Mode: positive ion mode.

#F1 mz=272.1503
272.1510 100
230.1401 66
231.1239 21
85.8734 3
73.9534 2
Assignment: Tentative composition C14H18N5O+. A better scan would help confirm this. Observed at 11.7 min.
Annotated peaks: 230.1401: C12H16N5+; 231.1239: C12H15N4O+; 272.1510: C14H18N5O+ (precursor)

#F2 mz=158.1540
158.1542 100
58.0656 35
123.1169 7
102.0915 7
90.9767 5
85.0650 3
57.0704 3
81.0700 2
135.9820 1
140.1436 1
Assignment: Likely 2,2,6,6-Tetramethyl-4-piperidinol, CC1(C)CC(O)CC(C)(C)N1 (C9H19NO, [M+H]+). Observed at 11.7 min.
Annotated peaks: 57.0704: C4H9+; 58.0656: C3H8N+; 81.0700: C6H9+; 85.0650: C5H9O+; 102.0915: C5H12NO+; 123.1169: C9H15+; 158.1542: C9H20NO+ (precursor)
Chance of each structure for C9H19NO [M+H]+: 2,2,6,6-Tetramethyl-4-piperidinol, CC1(C)CC(O)CC(C)(C)N1 77%; not listed 23%

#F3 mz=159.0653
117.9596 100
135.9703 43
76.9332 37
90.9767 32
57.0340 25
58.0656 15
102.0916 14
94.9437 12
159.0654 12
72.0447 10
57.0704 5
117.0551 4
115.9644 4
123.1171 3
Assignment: Tentative composition C7H11O4+. Observed at 8.8 min.

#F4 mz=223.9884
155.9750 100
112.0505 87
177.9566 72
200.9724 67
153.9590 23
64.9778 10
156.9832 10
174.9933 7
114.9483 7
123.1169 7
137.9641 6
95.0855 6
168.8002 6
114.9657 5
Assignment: Likely inorganic or metal-containing ion. Observed at 11.8 min.

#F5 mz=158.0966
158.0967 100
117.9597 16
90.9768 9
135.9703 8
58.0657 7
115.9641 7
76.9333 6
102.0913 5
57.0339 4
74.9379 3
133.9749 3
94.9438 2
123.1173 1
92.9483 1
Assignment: Likely inorganic or metal-containing ion. A better scan would help confirm this. Observed at 8.9 min.

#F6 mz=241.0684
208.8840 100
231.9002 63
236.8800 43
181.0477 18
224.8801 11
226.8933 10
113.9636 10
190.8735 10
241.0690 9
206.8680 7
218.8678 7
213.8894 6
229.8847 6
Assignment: The ion is C9H14NaO6+. Some main peaks are unassigned, so the spectrum may be mixed. Observed at 9.2 min.

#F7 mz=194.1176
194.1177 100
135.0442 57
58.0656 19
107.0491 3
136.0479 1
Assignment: Tentatively (4-carboxyphenyl)methyl-trimethylazanium, C[N+](C)(C)Cc1ccc(C(=O)O)cc1 (C11H16NO2, [M]+). Observed at 9.2 min.
Annotated peaks: 58.0656: C3H8N+; 107.0491: C7H7O+; 135.0442: C8H7O2+; 194.1177: C11H16NO2+ (precursor)
Chance of each structure for C11H16NO2 [M]+: (4-carboxyphenyl)methyl-trimethylazanium, C[N+](C)(C)Cc1ccc(C(=O)O)cc1 58%; (3-carboxyphenyl)methyl-trimethylazanium, C[N+](C)(C)Cc1cccc(C(=O)O)c1 6%; not listed 36%

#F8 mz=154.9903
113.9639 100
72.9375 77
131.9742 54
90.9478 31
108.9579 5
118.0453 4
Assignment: Likely inorganic or metal-containing ion. Observed at 9.4 min.

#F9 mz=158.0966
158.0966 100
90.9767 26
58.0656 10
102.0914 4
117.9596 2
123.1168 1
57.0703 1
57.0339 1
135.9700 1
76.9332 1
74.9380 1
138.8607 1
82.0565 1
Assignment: Formula: undetermined. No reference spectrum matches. Observed at 9.4 min.

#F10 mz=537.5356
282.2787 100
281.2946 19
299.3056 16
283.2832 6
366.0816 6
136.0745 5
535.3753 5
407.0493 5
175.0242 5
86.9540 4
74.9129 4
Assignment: [M+H]+ of C34H68N2O2; a weak lead is N-[2-(hexadecanoylamino)ethyl]hexadecanamide, CCCCCCCCCCCCCCCC(=O)NCCNC(=O)CCCCCCCCCCCCCCC or something close to it. Observed at 11.5 min.
Annotated peaks: 281.2946: C18H37N2+; 282.2787: C18H36NO+; 299.3056: C18H39N2O+
Chance of each structure for C34H68N2O2 [M+H]+: N-[2-(hexadecanoylamino)ethyl]hexadecanamide, CCCCCCCCCCCCCCCC(=O)NCCNC(=O)CCCCCCCCCCCCCCC 52%; not listed 48%

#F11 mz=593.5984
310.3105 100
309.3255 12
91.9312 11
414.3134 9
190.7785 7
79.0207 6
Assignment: [M+H]+ of C38H76N2O2; a weak lead is CCCCCCCCCCCCCCCCCC(=O)NCCNC(=O)CCCCCCCCCCCCCCCCC or something close to it. Observed at 9.5 min.
Annotated peaks: 309.3255: C20H41N2+; 310.3105: C20H40NO+
Chance of each structure for C38H76N2O2 [M+H]+: CCCCCCCCCCCCCCCCCC(=O)NCCNC(=O)CCCCCCCCCCCCCCCCC 59%; CC(C)CCCCCCCCCCCCCCC(=O)NCCNC(=O)CCCCCCCCCCCCCCC(C)C 19%; not listed 22%

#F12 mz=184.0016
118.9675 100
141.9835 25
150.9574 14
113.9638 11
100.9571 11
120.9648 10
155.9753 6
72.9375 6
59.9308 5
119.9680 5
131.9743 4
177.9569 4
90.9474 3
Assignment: Likely inorganic or metal-containing ion. Observed at 9.2 min.

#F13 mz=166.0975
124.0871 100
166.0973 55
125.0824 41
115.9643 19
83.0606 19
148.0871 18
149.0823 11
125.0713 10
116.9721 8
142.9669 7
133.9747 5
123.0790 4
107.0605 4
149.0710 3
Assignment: Ion C8H12N3O+, likely [M+H]+ of C8H11N3O; structure open. Observed at 11.7 min.
Annotated peaks: 83.0606: C4H7N2+; 107.0605: C6H7N2+; 124.0871: C6H10N3+; 125.0713: C6H9N2O+; 148.0871: C8H10N3+; 166.0973: C8H12N3O+ (precursor)
Chance of each structure for C8H11N3O [M+H]+: N-(2,5-dimethylpyrimidin-4-yl)acetamide, CC(=O)Nc1nc(C)ncc1C (in silico) 9%; CC(=O)Nc1cnc(C)nc1C (in silico) 4%; CC(=O)Nc1nc(C)cnc1C (in silico) 4%; not listed 83%

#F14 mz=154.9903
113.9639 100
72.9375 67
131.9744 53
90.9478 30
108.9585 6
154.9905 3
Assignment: Likely inorganic or metal-containing ion. Observed at 8.9 min.

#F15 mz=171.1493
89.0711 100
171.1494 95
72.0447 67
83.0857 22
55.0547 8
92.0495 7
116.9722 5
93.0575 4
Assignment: Ion C9H19N2O+, likely [M+H]+ of C9H18N2O; structure open. Observed at 9.3 min.
Annotated peaks: 55.0547: C4H7+; 72.0447: C3H6NO+; 83.0857: C6H11+; 89.0711: C3H9N2O+; 92.0495: C6H6N+; 171.1494: C9H19N2O+ (precursor)
Chance of each structure for C9H18N2O [M+H]+: 3-Cyclohexyl-1,1-dimethylurea, CN(C)C(=O)NC1CCCCC1 28%; not listed 72%

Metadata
Sample origin: Mus musculus
Acquired on: Q Exactive
Preparation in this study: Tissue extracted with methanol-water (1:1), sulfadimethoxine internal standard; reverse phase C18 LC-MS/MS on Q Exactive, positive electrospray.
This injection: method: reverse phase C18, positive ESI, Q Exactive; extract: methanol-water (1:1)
Data set: ABX 3D Mouse Plates 1-16
Repository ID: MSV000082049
